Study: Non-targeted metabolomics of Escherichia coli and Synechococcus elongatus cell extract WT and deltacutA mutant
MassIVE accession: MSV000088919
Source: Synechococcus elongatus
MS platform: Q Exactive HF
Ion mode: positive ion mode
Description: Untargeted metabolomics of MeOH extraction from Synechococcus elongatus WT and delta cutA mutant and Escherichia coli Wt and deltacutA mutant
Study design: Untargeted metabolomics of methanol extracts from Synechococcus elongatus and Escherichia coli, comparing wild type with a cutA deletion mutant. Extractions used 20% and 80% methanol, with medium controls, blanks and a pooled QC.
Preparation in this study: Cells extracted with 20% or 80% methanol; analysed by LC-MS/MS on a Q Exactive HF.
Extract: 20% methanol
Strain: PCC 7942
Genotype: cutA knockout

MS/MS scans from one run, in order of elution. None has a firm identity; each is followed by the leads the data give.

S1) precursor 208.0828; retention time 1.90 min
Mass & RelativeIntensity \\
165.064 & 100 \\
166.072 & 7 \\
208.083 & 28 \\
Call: Tentative composition C8H10N5O2+.
Fragment ions: 165.064 = C6H7N5O+• | 166.072 = C6H8N5O+ loss of C2H2O | 208.083 = C8H10N5O2+ (precursor)

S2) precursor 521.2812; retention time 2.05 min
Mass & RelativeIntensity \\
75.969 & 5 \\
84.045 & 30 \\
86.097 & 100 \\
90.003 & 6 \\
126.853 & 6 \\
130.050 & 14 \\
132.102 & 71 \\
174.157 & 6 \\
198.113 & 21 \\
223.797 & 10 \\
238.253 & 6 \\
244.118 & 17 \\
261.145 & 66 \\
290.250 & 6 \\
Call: Composition C22H41N4O10+; not identified further. This scan alone may not settle the call.
Fragment ions: 84.045 = C4H6NO+ | 86.097 = C5H12N+ | 130.050 = C5H8NO3+ | 132.102 = C6H14NO2+ | 198.113 = C10H16NO3+ | 238.253 = C16H32N+ | 244.118 = C11H18NO5+ | 261.145 = C11H21N2O5+

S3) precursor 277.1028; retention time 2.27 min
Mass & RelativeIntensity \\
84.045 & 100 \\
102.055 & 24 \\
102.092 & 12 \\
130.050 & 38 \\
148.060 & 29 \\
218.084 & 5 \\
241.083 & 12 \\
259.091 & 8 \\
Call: Likely .gamma.-Glutamyl-L-glutamic Acid, NC(CCC(=O)NC(CCC(=O)O)C(=O)O)C(=O)O (C10H16N2O7, [M+H]+). Likely class: Carboxylic acids and derivatives.
Fragment ions: 84.045 = C4H6NO+ | 102.055 = C4H8NO2+ (piece *CCC(N)C(=O)O) | 102.092 = C5H12NO+ | 130.050 = C5H8NO3+ (piece *C(=O)CCC(N)C(=O)O) | 148.060 = C5H10NO4+ (piece *NC(CCC(=O)O)C(=O)O) | 241.083 = C10H13N2O5+ loss of 2 H2O
Structure candidates for C10H16N2O7 [M+H]+, most likely first: .gamma.-Glutamyl-L-glutamic Acid, NC(CCC(=O)NC(CCC(=O)O)C(=O)O)C(=O)O, p=0.81 | Glu-glu, NC(CCC(=O)O)C(=O)NC(CCC(=O)O)C(=O)O, p=0.05 | none of these, p=0.14
